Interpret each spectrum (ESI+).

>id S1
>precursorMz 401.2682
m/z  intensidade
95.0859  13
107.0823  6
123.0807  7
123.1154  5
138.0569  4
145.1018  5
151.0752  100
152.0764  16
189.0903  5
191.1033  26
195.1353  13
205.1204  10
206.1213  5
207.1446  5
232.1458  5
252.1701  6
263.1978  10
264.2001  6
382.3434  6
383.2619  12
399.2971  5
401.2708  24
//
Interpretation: C25H37O4+; most likely C25H36O4 as [M+H]+. No structure assigned. Likely class: Prenol lipids. Eluted at 481 s.
Fragment ions: 95.0859: C7H11+; 123.0807: C8H11O+; 151.0752: C9H11O2+; 189.0903: C12H13O2+; 401.2708: precursor
Chance of each structure for C25H36O4 [M+H]+: 11'-carboxy-gamma-tocotrienol, CC(=CCCC1(C)CCc2cc(O)c(C)c(C)c2O1)CCC=C(C)CCC(=O)O: 44%; something else: 56%

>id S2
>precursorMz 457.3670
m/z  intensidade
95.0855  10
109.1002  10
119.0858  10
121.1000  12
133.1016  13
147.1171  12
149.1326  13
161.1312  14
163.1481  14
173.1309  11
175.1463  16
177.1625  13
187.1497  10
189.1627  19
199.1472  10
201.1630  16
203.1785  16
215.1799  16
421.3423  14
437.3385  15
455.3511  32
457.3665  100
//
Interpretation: C30H49O3+; most likely C30H48O3 as [M+H]+. No structure assigned. Eluted at 482 s.
Fragment ions: 95.0855: C7H11+; 109.1002: C8H13+; 119.0858: C9H11+; 121.1000: C9H13+; 133.1016: C10H13+; 147.1171: C11H15+; 149.1326: C11H17+; 161.1312: C12H17+; 163.1481: C12H19+; 173.1309: C13H17+; 177.1625: C13H21+; 189.1627: C14H21+; 199.1472: C15H19+; 201.1630: C15H21+; 203.1785: C15H23+; 457.3665: precursor

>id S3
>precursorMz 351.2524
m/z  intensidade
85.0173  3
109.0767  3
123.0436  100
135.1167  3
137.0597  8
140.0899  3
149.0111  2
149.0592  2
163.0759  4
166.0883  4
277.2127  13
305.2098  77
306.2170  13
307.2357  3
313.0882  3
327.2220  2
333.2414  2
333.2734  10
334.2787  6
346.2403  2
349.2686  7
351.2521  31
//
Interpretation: C21H35O4+; most likely C21H34O4 as [M+H]+. No structure assigned. Eluted at 482 s.
Fragment ions: 123.0436: C7H7O2+; 137.0597: C8H9O2+; 305.2098: C19H29O3+ loss of C2H6O; 306.2170: C19H30O3+•; 351.2521: precursor

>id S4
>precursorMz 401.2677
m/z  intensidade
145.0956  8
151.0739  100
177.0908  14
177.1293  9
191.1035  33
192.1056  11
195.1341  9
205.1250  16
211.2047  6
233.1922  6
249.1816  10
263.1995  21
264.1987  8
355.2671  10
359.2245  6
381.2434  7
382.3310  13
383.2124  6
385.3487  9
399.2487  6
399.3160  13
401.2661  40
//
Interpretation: C25H37O4+; most likely C25H36O4 as [M+H]+. No structure assigned. Eluted at 482 s.
Fragment ions: 151.0739: C9H11O2+; 177.0908: C11H13O2+; 211.2047: C14H27O+; 263.1995: C17H27O2+; 401.2661: precursor
Chance of each structure for C25H36O4 [M+H]+: 11'-carboxy-gamma-tocotrienol, CC(=CCCC1(C)CCc2cc(O)c(C)c(C)c2O1)CCC=C(C)CCC(=O)O: 20%; CCOC(=O)C(=CCCC(C)=CCc1cc(OC)ccc1OC)CCC=C(C)C: 9%; something else: 71%

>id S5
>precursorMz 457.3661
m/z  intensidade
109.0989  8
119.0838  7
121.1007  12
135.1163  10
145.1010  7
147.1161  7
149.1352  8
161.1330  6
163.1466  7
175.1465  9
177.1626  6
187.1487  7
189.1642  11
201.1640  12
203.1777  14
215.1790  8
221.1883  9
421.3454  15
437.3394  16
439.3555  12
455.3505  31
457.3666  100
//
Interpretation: C30H49O3+; most likely C30H48O3 as [M+H]+. No structure assigned. Eluted at 483 s.

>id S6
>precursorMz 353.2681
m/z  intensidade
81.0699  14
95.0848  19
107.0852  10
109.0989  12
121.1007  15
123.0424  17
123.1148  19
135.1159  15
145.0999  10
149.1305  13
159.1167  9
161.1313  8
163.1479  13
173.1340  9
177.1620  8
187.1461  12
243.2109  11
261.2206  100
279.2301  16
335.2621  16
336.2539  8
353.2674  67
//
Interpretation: A weak lead: MG 18:3, C21H36O4, [M+H]+. Eluted at 485 s.
Fragment ions: 81.0699: C6H9+; 95.0848: C7H11+; 107.0852: C8H11+; 121.1007: C9H13+; 135.1159: C10H15+; 145.0999: C11H13+; 159.1167: C12H15+; 161.1313: C12H17+; 163.1479: C12H19+; 243.2109: C18H27+; 261.2206: C18H29O+ loss of C3H8O3; 279.2301: C18H31O2+ loss of C3H6O2; 353.2674: precursor

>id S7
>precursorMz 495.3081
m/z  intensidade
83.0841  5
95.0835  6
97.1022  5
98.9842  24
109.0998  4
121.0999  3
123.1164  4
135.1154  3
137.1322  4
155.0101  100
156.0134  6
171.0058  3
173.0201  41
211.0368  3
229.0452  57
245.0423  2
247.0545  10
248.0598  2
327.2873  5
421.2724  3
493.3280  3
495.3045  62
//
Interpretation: Probably LPG O-18:2, C24H47O8P, as [M+H]+. Eluted at 490 s.
Fragment ions: 98.9842: H4O4P+; 155.0101: C3H8O5P+; 173.0201: C3H10O6P+; 229.0452: C6H14O7P+; 327.2873: C20H39O3+; 495.3045: precursor

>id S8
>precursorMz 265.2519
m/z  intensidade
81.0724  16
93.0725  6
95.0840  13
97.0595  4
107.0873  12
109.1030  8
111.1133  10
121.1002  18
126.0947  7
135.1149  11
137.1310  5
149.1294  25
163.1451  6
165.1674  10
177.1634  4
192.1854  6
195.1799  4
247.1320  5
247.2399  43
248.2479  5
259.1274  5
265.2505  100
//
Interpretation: Composition C18H33O+; not identified further. Eluted at 491 s.

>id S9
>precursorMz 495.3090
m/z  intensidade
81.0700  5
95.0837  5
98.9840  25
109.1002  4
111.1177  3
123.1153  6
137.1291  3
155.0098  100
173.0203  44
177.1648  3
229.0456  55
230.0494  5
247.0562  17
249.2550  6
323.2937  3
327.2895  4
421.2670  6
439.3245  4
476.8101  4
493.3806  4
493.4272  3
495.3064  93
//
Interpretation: Probably LPG O-18:2, C24H47O8P, as [M+H]+. Eluted at 491 s.
Fragment ions: 81.0700: C6H9+; 98.9840: H4O4P+; 155.0098: C3H8O5P+; 173.0203: C3H10O6P+; 229.0456: C6H14O7P+; 247.0562: C6H16O8P+; 495.3064: precursor

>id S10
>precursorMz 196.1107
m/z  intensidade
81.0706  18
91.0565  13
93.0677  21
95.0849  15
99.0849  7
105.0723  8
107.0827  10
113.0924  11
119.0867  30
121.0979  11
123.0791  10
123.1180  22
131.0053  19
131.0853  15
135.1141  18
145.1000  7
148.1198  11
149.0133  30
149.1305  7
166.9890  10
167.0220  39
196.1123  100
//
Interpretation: Tentative composition C14H14N+. May be an in-source fragment. Some main peaks are unassigned, so the spectrum may be mixed. Eluted at 494 s.

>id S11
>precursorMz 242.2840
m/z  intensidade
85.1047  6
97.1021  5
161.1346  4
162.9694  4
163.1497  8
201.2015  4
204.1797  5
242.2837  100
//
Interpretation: Tentative composition C16H36N+. Eluted at 500 s.

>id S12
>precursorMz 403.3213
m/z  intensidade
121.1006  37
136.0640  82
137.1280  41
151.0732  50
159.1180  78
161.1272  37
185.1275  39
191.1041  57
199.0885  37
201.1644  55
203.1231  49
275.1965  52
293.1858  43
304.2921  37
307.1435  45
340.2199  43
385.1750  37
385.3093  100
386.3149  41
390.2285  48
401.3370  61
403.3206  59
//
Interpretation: Composition C26H43O3+; not identified further. This scan alone may not settle the call. Some main peaks are unassigned, so the spectrum may be mixed. Eluted at 501 s.

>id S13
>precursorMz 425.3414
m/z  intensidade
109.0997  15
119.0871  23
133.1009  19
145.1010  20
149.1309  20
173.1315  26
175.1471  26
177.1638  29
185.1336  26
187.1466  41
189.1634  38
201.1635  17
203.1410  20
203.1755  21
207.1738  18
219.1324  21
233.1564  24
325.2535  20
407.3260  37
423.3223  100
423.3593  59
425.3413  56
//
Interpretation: Tentative composition C29H45O2+. Eluted at 503 s.

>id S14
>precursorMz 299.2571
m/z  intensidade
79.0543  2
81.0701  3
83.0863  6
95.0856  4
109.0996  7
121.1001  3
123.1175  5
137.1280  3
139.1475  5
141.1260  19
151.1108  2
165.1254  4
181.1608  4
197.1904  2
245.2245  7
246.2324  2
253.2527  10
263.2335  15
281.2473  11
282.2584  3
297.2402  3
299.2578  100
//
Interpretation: Composition C18H35O3+; not identified further. This scan alone may not settle the call. Eluted at 505 s.
Fragment ions: 79.0543: C6H7+; 81.0701: C6H9+; 95.0856: C7H11+; 121.1001: C9H13+; 139.1475: C10H19+; 141.1260: C9H17O+; 151.1108: C10H15O+; 245.2245: C18H29+ loss of 3 H2O; 246.2324: C18H30+•; 253.2527: C17H33O+ loss of CH2O2; 281.2473: C18H33O2+ loss of H2O; 299.2578: precursor

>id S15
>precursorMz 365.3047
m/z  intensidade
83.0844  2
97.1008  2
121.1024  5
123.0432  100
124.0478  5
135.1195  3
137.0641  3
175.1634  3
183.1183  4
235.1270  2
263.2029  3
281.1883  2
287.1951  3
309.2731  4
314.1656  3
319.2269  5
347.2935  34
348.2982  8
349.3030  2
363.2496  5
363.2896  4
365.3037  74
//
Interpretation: Tentative composition C23H41O3+. This spectrum alone may not be enough to confirm it. Eluted at 507 s.
Fragment ions: 123.0432: C7H7O2+; 347.2935: C23H39O2+ loss of H2O; 365.3037: precursor

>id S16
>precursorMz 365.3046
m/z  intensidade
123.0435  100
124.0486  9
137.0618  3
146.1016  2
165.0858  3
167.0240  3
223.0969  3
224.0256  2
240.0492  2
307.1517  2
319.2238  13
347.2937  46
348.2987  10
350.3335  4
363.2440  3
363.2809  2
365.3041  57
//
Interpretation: Neutral losses: H2O to 347.2937. Small ions: 123.0435 C7H7O2+. Eluted at 508 s.

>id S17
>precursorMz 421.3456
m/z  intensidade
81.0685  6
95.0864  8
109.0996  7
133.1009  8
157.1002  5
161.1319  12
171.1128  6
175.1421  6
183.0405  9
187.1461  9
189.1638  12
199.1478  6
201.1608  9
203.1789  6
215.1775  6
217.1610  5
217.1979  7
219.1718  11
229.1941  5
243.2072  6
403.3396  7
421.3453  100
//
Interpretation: Composition C30H45O+; not identified further. Eluted at 509 s.

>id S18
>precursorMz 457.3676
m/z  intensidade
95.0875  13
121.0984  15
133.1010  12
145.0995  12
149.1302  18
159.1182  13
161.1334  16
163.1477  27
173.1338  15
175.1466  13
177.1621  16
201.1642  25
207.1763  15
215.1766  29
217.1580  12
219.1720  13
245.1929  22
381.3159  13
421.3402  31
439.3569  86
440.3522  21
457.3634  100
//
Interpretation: Tentative composition C30H49O3+. This scan alone may not settle the call. Eluted at 510 s.

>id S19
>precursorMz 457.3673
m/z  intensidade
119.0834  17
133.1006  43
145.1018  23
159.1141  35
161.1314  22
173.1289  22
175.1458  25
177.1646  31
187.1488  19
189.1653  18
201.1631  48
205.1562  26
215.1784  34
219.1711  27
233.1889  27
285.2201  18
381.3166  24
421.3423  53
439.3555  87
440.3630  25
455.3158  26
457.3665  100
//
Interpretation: Tentative composition C30H49O3+. This scan alone may not settle the call. Eluted at 511 s.

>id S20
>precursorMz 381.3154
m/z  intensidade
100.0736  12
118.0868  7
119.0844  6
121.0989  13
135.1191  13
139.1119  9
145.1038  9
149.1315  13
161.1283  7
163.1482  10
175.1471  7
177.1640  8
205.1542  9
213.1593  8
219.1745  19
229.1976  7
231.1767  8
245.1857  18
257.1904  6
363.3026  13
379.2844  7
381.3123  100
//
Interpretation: Small ions: 163.1482 C12H19+, 149.1315 C11H17+, 139.1119 C9H15O+, 119.0844 C9H11+. Eluted at 511 s.

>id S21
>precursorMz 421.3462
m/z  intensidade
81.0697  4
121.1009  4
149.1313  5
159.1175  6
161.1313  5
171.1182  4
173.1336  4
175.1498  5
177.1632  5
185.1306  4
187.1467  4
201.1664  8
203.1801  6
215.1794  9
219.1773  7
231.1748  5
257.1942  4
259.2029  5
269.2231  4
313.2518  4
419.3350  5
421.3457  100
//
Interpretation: Tentative composition C30H45O+. Eluted at 512 s.

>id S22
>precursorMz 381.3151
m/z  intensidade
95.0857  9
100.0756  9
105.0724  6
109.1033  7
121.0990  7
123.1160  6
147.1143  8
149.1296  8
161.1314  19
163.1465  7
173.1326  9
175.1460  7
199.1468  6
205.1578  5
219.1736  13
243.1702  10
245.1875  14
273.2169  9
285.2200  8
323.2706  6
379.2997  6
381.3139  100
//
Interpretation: Tentative composition C27H41O+. Eluted at 512 s.

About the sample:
Species: Mus musculus
Mass spectrometer: Bruker impact HD (Q-TOF)
Preparation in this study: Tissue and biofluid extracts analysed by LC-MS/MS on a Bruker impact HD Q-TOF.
Treatment: saline (vehicle control)
Material: feces
Time: embryonic day 17.5
Project: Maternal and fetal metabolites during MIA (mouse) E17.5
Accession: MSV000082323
